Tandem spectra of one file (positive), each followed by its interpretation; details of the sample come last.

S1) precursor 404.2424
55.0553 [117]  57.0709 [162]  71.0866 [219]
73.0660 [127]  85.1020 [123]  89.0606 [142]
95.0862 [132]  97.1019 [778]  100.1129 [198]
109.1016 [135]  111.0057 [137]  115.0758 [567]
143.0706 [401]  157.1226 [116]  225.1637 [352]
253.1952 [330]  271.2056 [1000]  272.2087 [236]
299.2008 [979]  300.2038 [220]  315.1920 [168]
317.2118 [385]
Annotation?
Best ion formula, uncertain: C23H34NO5+. Confidence 0.65. Observed at 885 s.

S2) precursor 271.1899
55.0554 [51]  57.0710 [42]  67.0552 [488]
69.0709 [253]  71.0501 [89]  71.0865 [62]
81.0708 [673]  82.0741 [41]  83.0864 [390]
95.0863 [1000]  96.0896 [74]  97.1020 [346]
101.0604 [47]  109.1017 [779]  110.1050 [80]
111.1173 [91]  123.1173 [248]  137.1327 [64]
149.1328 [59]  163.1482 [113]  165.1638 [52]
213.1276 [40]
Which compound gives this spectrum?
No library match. Tentative formulas, best first: C15H27O4+ (69% of fragment height). The first would be C15H26O4 as [M+H]+. Small ions: 109.1017 C8H13+, 97.1020 C7H13+, 95.0863 C7H11+, 83.0864 C6H11+, 81.0708 C6H9+. Observed at 886 s.

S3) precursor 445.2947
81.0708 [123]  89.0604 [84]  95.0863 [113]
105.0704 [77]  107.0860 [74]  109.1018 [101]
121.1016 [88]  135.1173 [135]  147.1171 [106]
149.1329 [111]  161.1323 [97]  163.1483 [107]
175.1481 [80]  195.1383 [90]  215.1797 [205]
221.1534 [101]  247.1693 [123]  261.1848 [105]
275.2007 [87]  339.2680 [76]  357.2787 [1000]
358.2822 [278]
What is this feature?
Best ion formula, uncertain: C27H41O5+. This spectrum alone may not be enough to confirm it. Confidence 0.56. Observed at 888 s.

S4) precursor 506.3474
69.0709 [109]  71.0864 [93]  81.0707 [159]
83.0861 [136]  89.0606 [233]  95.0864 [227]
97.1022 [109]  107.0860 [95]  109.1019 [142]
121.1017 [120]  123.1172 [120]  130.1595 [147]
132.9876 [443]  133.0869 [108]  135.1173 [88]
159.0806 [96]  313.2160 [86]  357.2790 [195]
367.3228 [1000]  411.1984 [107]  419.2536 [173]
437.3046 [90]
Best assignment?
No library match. Formula: undetermined. Small ions: 130.1595 C8H20N+, 109.1019 C8H13+, 95.0864 C7H11+, 89.0606 C4H9O2+, 81.0707 C6H9+. Often a marker: 89.0606 (polyethylene glycol unit); isomers are possible. Observed at 888 s.

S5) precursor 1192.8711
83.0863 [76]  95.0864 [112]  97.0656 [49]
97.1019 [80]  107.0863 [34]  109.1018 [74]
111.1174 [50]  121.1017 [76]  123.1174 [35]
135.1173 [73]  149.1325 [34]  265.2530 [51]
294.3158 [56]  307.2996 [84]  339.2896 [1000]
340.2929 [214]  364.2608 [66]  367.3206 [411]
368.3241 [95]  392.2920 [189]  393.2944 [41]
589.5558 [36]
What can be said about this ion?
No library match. Formula: undetermined. Small ions: 121.1017 C9H13+, 109.1018 C8H13+, 97.1019 C7H13+, 95.0864 C7H11+, 83.0863 C6H11+. Observed at 889 s.

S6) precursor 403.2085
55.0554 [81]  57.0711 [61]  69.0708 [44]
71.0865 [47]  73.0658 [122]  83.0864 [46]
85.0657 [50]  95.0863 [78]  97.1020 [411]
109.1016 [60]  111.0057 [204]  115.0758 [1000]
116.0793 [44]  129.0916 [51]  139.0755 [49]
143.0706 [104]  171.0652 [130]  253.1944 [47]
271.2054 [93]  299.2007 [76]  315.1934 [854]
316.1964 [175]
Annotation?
Best ion formula, uncertain: C21H32NaO6+. Confidence 0.65. Observed at 889 s.

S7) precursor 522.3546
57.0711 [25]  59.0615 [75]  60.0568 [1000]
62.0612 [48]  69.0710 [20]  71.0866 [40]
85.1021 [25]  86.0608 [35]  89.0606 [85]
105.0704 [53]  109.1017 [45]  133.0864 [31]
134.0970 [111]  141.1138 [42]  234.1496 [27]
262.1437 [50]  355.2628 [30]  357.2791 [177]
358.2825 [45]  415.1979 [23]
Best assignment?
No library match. Tentative formulas, best first: C26H53NO7P+ (70% of fragment height). The first would be C26H52NO7P as [M+H]+. Assuming C26H53NO7P+: main product ions: 357.2791 C24H37O2+, 134.0970 C9H12N+, 105.0704 C8H9+. Observed at 891 s.

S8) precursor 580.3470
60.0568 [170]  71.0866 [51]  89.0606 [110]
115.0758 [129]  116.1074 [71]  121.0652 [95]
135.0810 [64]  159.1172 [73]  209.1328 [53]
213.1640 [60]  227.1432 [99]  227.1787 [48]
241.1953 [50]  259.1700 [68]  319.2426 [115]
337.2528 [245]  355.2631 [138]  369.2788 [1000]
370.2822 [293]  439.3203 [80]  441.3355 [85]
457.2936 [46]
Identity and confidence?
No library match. Formula: undetermined. Small ions: 159.1172 C12H15+, 121.0652 C8H9O+, 116.1074 C6H14NO+, 115.0758 C6H11O2+, 89.0606 C4H9O2+. Observed at 891 s.

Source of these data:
Sample origin: Fusarium fujikuroi
MS platform: Q Exactive
Material: culture extract
Treatment: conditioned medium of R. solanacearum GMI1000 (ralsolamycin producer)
Medium: high-nitrogen ICI medium (60 mM NH4NO3)
Project: Fusarium
Accession: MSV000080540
